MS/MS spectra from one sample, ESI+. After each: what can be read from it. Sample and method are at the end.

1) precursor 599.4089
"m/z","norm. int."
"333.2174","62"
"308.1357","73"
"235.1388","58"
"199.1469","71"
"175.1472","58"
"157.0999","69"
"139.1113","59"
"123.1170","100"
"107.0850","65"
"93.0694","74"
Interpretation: By mass alone: 123.1170 C9H15+, 107.0850 C8H11+, 93.0694 C7H9+. No formula scored well. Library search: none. Eluted at 14.6 min.

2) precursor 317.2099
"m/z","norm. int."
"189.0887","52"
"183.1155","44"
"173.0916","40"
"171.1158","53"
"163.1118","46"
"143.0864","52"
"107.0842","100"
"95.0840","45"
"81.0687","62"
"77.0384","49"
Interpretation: C20H29O3+; most likely C20H28O3 as [M+H]+. No structure assigned. Eluted at 14.9 min.

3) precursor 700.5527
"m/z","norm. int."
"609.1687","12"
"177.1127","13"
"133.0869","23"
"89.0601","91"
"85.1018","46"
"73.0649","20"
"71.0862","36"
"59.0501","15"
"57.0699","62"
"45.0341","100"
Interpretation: Tentative composition C36H78NO11+. This scan alone may not settle the call. Confidence 0.72. Eluted at 14.7 min.
Peak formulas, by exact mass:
- 45.0341 C2H5O+
- 57.0699 C4H9+
- 59.0501 C3H7O+
- 71.0862 C5H11+
- 73.0649 C4H9O+
- 85.1018 C6H13+
- 89.0601 C4H9O2+
- 133.0869 C6H13O3+
- 177.1127 C8H17O4+
Chance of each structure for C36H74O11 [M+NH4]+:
- CCCCCCCCCCCCCCCCOCCOCCOCCOCCOCCOCCOCCOCCOCCOCCO: 28%
- CCCCCCCCOCCOCCOCCOCCOCCOCCOCCOCCOCCOCCOCCCCCCCC: 6%
- something else: 66%

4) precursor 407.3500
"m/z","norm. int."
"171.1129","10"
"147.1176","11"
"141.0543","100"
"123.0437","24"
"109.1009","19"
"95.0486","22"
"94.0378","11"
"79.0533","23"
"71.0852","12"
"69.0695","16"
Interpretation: C26H47O3+; most likely C26H46O3 as [M+H]+. No structure assigned. Confidence 0.78. Eluted at 14.5 min.
Peak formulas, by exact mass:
- 69.0695 C5H9+
- 71.0852 C5H11+
- 79.0533 C6H7+
- 95.0486 C6H7O+
- 109.1009 C8H13+
- 123.0437 C7H7O2+
- 141.0543 C7H9O3+
- 147.1176 C11H15+
Chance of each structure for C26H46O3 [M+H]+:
- 2-heptadecyl-4-hydroxy-2,3,4,6,7,8-hexahydrochromen-5-one, CCCCCCCCCCCCCCCCCC1CC(O)C2=C(CCCC2=O)O1: 11%
- CC(C)CCCC(C)CCCC(C)CCCC1(C)CCC2=C(CCC(O)C2=O)O1 (in silico): 7%
- 3-henicos-1-enyloxane-2,6-dione, CCCCCCCCCCCCCCCCCCCC=CC1CCC(=O)OC1=O: 3%
- something else: 79%

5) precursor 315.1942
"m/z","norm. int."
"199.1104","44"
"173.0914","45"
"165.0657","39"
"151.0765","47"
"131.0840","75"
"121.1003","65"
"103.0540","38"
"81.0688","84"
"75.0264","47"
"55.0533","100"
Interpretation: The ion is C20H27O3+. Eluted at 14.5 min.

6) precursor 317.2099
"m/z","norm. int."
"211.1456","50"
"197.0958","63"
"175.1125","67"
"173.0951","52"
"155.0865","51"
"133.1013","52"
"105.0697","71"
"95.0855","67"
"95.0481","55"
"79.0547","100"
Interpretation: C20H29O3+; most likely C20H28O3 as [M+H]+. No structure assigned. Confidence 0.77. Eluted at 14.7 min.
Peak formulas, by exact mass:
- 79.0547 C6H7+
- 95.0855 C7H11+
- 105.0697 C8H9+
- 133.1013 C10H13+
- 155.0865 C12H11+
- 175.1125 C12H15O+

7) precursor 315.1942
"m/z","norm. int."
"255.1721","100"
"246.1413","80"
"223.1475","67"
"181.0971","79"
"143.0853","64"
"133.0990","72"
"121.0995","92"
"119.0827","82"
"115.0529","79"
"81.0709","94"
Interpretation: The ion is C20H27O3+. Eluted at 14.5 min.

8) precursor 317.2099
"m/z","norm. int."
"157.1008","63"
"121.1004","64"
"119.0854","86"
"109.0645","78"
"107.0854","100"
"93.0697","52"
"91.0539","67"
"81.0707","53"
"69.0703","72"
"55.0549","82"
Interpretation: C20H29O3+; most likely C20H28O3 as [M+H]+. No structure assigned. Confidence 0.85. Eluted at 14.6 min.
Peak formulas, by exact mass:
- 55.0549 C4H7+
- 69.0703 C5H9+
- 81.0707 C6H9+
- 91.0539 C7H7+
- 93.0697 C7H9+
- 107.0854 C8H11+
- 109.0645 C7H9O+
- 119.0854 C9H11+
- 121.1004 C9H13+
- 157.1008 C12H13+
Chance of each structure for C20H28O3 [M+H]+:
- hydroxyretinoate, CC(C=CC1=C(C)C(O)CCC1(C)C)=CC=CC(C)=CC(=O)O: 39%
- 18-hydroxyretinoate, CC(C=CC1=C(CO)CCCC1(C)C)=CC=CC(C)=CC(=O)O: 4%
- something else: 57%

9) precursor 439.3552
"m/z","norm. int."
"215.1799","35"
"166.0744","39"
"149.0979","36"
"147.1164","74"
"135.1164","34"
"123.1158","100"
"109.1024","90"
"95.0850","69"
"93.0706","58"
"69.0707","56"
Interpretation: The ion is C30H47O2+. Eluted at 14.5 min.

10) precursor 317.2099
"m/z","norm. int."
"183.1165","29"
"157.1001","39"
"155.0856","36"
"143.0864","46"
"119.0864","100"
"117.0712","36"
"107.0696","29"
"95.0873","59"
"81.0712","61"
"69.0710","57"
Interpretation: The ion is C20H29O3+. Eluted at 14.7 min.

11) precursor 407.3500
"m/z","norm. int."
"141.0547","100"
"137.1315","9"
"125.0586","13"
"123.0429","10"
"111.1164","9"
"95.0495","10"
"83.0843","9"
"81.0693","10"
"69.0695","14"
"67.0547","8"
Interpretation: C26H47O3+; most likely C26H46O3 as [M+H]+. No structure assigned. Confidence 0.80. Eluted at 14.6 min.
Peak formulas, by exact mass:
- 67.0547 C5H7+
- 69.0695 C5H9+
- 81.0693 C6H9+
- 95.0495 C6H7O+
- 111.1164 C8H15+
- 141.0547 C7H9O3+
Chance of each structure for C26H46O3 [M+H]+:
- 2-heptadecyl-4-hydroxy-2,3,4,6,7,8-hexahydrochromen-5-one, CCCCCCCCCCCCCCCCCC1CC(O)C2=C(CCCC2=O)O1: 11%
- CC(C)CCCC(C)CCCC(C)CCCC1(C)CCC2=C(CCC(O)C2=O)O1 (in silico): 7%
- 3-henicos-1-enyloxane-2,6-dione, CCCCCCCCCCCCCCCCCCCC=CC1CCC(=O)OC1=O: 3%
- something else: 79%

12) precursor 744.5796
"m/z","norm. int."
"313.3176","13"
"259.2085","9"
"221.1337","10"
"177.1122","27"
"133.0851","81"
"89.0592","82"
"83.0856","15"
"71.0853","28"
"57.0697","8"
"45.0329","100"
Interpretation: Tentative composition C38H82NO12+. This scan alone may not settle the call. Confidence 0.72. Eluted at 14.6 min.
Peak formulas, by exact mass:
- 45.0329 C2H5O+
- 57.0697 C4H9+
- 71.0853 C5H11+
- 83.0856 C6H11+
- 89.0592 C4H9O2+
- 133.0851 C6H13O3+
- 177.1122 C8H17O4+
Chance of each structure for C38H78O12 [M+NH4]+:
- CCCCCCCCCCCCCCCCOCCOCCOCCOCCOCCOCCOCCOCCOCCOCCOCCO: 24%
- CCCCCCCCOCCOCCOCCOCCOCCOCCOCCOCCOCCOCCOCCOCCCCCCCC: 9%
- something else: 67%

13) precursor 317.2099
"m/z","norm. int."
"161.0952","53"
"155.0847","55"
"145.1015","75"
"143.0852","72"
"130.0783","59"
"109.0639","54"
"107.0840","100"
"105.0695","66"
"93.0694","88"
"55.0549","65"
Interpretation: The ion is C20H29O3+. Confidence 1.00. Eluted at 14.6 min.
Peak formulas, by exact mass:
- 55.0549 C4H7+
- 93.0694 C7H9+
- 105.0695 C8H9+
- 109.0639 C7H9O+
- 130.0783 C10H10+•
- 143.0852 C11H11+
- 145.1015 C11H13+
- 155.0847 C12H11+
- 161.0952 C11H13O+

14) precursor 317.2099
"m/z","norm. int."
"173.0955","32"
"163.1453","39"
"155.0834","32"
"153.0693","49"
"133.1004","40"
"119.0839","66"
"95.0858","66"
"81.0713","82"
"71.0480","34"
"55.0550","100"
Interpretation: C20H29O3+; most likely C20H28O3 as [M+H]+. No structure assigned. Confidence 0.73. Eluted at 14.5 min.
Peak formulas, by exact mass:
- 55.0550 C4H7+
- 95.0858 C7H11+
- 133.1004 C10H13+
- 153.0693 C12H9+
- 173.0955 C12H13O+

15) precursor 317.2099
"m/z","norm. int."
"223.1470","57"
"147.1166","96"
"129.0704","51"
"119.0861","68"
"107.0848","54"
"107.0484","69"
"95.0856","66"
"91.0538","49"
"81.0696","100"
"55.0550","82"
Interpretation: C20H29O3+; most likely C20H28O3 as [M+H]+. No structure assigned. Confidence 0.85. Eluted at 14.6 min.
Peak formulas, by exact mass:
- 55.0550 C4H7+
- 81.0696 C6H9+
- 91.0538 C7H7+
- 95.0856 C7H11+
- 107.0484 C7H7O+
- 107.0848 C8H11+
- 119.0861 C9H11+
- 129.0704 C10H9+
- 147.1166 C11H15+
Chance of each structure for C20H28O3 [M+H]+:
- Cafestol, CC12CCc3occc3C1CCC13CC(CCC12)C(O)(CO)C3: 16%
- Hardwickic acid, CC1CCC2(C)C(C(=O)O)=CCCC2C1(C)CCc1ccoc1: 6%
- CC(C)(O)c1ccc2c(c1)CCC1C(C)(C(=O)O)CCCC21C: 4%
- something else: 74%

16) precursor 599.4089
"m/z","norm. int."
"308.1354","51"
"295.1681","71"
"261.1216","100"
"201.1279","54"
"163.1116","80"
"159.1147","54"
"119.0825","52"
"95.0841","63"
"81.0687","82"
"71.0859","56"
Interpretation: By mass alone: 71.0859 C5H11+. No formula scored well. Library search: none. Eluted at 14.6 min.

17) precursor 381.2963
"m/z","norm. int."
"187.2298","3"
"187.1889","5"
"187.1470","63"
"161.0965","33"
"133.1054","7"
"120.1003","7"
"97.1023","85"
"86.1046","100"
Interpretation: The ion is C21H42NaO4+. Another ion of the same compound would help confirm this. Eluted at 14.8 min.

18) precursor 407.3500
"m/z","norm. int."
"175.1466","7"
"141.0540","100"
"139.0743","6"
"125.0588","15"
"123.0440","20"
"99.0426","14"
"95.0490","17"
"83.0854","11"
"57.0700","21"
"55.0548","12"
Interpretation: C26H47O3+; most likely C26H46O3 as [M+H]+. No structure assigned. Confidence 0.80. Eluted at 14.5 min.
Peak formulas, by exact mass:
- 55.0548 C4H7+
- 57.0700 C4H9+
- 83.0854 C6H11+
- 95.0490 C6H7O+
- 123.0440 C7H7O2+
- 125.0588 C7H9O2+
- 141.0540 C7H9O3+
Chance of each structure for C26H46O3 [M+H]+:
- 2-heptadecyl-4-hydroxy-2,3,4,6,7,8-hexahydrochromen-5-one, CCCCCCCCCCCCCCCCCC1CC(O)C2=C(CCCC2=O)O1: 11%
- CC(C)CCCC(C)CCCC(C)CCCC1(C)CCC2=C(CCC(O)C2=O)O1 (in silico): 7%
- 3-henicos-1-enyloxane-2,6-dione, CCCCCCCCCCCCCCCCCCCC=CC1CCC(=O)OC1=O: 3%
- something else: 79%

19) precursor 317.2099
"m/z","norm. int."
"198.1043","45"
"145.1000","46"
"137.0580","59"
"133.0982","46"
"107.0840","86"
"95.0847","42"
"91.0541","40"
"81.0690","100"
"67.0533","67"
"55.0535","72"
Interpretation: The ion is C20H29O3+. Eluted at 14.5 min.

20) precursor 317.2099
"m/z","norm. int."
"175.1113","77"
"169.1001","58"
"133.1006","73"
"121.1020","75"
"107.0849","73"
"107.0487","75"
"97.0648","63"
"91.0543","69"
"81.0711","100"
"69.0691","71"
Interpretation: C20H29O3+; most likely C20H28O3 as [M+H]+. No structure assigned. Confidence 0.86. Eluted at 14.7 min.
Peak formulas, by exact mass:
- 69.0691 C5H9+
- 91.0543 C7H7+
- 97.0648 C6H9O+
- 107.0487 C7H7O+
- 107.0849 C8H11+
- 121.1020 C9H13+
- 133.1006 C10H13+
- 175.1113 C12H15O+
Chance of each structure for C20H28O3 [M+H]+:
- Gestronol, CC(=O)C1(O)CCC2C3CCC4=CC(=O)CCC4C3CCC21C: 23%
- hydroxyretinoate, CC(C=CC1=C(C)C(O)CCC1(C)C)=CC=CC(C)=CC(=O)O: 8%
- 5,6-epoxyretinoate, CC(C=CC12OC1(C)CCCC2(C)C)=CC=CC(C)=CC(=O)O: 7%
- something else: 62%

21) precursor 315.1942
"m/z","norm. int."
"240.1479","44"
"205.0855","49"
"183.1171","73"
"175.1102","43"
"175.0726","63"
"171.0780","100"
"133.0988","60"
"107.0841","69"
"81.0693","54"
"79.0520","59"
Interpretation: The ion is C20H27O3+. Eluted at 14.6 min.

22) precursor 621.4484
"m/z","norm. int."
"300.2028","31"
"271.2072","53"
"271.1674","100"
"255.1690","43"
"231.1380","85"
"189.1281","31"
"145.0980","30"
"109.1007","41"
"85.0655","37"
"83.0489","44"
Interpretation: By mass alone: 109.1007 C8H13+, 85.0655 C5H9O+. No formula scored well. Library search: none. Eluted at 14.6 min.

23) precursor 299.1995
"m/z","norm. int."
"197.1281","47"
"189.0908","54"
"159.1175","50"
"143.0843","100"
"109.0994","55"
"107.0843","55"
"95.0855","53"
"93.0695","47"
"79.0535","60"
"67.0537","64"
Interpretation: The ion is C20H27O2+. Confidence 0.99. Eluted at 14.8 min.
Peak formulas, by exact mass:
- 67.0537 C5H7+
- 79.0535 C6H7+
- 93.0695 C7H9+
- 95.0855 C7H11+
- 159.1175 C12H15+
- 189.0908 C12H13O2+

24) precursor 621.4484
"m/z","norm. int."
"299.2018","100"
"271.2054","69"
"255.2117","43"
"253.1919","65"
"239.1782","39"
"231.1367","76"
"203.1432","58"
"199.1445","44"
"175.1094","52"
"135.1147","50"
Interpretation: No formula scored well. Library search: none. Eluted at 14.6 min.

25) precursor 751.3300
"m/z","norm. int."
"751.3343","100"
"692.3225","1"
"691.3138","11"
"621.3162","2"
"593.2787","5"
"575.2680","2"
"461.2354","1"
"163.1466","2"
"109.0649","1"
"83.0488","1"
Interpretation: Losses from the precursor: C2H4O2 to 691.3138. By mass alone: 109.0649 C7H9O+. No formula scored well. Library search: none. Eluted at 14.7 min.

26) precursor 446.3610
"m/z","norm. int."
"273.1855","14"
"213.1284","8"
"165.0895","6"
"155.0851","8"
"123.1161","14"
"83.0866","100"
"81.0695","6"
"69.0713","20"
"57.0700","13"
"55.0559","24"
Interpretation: Tentative composition C28H48NO3+. Confidence 0.87. Eluted at 14.7 min.
Peak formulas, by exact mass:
- 57.0700 C4H9+
- 81.0695 C6H9+
- 83.0866 C6H11+
- 123.1161 C9H15+
- 155.0851 C12H11+
- 213.1284 C15H17O+
- 273.1855 C18H25O2+

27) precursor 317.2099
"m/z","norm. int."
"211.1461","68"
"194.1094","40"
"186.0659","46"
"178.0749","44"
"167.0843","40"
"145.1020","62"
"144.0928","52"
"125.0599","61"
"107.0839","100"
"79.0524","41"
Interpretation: The ion is C20H29O3+. Eluted at 14.5 min.

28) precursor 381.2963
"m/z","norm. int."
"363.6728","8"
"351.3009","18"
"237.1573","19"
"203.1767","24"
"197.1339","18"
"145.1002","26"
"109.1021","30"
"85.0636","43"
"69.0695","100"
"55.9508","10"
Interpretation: Likely the lipid MG 18:0 (C21H42O4, [M+Na]+). Another ion of the same compound would help confirm this. Confidence 0.89. Eluted at 14.9 min.
Peak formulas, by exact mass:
- 69.0695 C5H9+
- 109.1021 C8H13+

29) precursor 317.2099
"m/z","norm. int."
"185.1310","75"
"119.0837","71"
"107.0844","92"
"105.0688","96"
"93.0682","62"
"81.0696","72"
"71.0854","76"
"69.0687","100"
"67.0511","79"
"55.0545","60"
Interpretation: The ion is C20H29O3+. Some main peaks are unassigned, so the spectrum may be mixed. Eluted at 14.6 min.

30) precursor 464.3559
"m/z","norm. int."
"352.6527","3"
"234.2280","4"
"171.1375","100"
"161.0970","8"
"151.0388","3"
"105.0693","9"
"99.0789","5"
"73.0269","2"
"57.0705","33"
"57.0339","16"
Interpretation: [M+NH4]+ of C24H46O7, probably Tetraethylene glycol di(2-ethylhexanoate), CCCCC(CC)C(=O)OCCOCCOCCOCCOC(=O)C(CC)CCCC. Likely class: Fatty Acyls. Confidence 0.88. Eluted at 14.5 min.
Peak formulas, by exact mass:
- 57.0339 C3H5O+
- 57.0705 C4H9+ from *CCCC
- 105.0693 C8H9+
- 161.0970 C11H13O+
- 171.1375 C10H19O2+ from *CCOC(=O)C(CC)CCCC
Chance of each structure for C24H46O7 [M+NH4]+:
- Tetraethylene glycol di(2-ethylhexanoate), CCCCC(CC)C(=O)OCCOCCOCCOCCOC(=O)C(CC)CCCC: 88%
- something else: 12%

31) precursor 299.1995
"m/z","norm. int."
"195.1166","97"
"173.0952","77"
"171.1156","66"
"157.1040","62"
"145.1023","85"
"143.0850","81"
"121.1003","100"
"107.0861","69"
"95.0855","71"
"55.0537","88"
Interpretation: Tentative composition C20H27O2+. Confidence 0.86. Eluted at 14.8 min.
Peak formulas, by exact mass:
- 55.0537 C4H7+
- 95.0855 C7H11+
- 107.0861 C8H11+
- 121.1003 C9H13+
- 143.0850 C11H11+
- 173.0952 C12H13O+
- 195.1166 C15H15+

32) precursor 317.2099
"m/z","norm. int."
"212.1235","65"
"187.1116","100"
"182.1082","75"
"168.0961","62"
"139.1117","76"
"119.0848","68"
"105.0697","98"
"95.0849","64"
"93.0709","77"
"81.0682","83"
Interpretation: The ion is C20H29O3+. Eluted at 14.7 min.

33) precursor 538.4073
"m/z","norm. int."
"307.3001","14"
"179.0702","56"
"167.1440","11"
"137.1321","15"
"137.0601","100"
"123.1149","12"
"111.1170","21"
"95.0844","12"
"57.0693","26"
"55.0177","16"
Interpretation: Tentative composition C31H56NO6+. Confidence 0.80. Eluted at 14.8 min.
Peak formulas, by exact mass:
- 55.0177 C3H3O+
- 57.0693 C4H9+
- 111.1170 C8H15+
- 137.0601 C8H9O2+
- 137.1321 C10H17+
- 167.1440 C11H19O+
- 179.0702 C10H11O3+
- 307.3001 C21H39O+

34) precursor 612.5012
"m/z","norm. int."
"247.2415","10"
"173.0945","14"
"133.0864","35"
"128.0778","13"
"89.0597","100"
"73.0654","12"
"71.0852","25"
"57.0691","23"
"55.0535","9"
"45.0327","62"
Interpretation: C32H70NO9+; most likely C32H66O9 as [M+NH4]+. No structure assigned. Confidence 0.74. Eluted at 14.9 min.
Peak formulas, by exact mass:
- 45.0327 C2H5O+
- 55.0535 C4H7+
- 57.0691 C4H9+
- 71.0852 C5H11+
- 73.0654 C4H9O+
- 247.2415 C18H31+
Chance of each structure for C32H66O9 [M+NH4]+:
- CCCCCCCCCCCCCCCCOCCOCCOCCOCCOCCOCCOCCOCCO: 39%
- something else: 61%

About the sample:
Source: Sandwithia guyanensis
Mass spectrometer: 6520 Quadrupole Time-of-Flight LC/MS
Preparation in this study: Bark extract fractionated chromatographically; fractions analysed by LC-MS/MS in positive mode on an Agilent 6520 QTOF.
Fraction: F9
Material: bark
Dataset: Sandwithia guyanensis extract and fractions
